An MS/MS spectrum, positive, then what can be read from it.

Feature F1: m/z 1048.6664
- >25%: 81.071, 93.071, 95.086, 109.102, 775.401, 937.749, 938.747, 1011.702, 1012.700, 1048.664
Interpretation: Precursor loses HCl to 1012.700. Fragments with one fitting formula: 95.086 C7H11+, 93.071 C7H9+, 81.071 C6H9+. RT = 15.0 min

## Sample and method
Sample origin: Homo sapiens
MS platform: Q-Exactive
Preparation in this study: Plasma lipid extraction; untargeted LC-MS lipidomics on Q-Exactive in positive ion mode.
Clinical group: normal control
Method: positive mode LC-MS, Q-Exactive
Material: plasma
Study: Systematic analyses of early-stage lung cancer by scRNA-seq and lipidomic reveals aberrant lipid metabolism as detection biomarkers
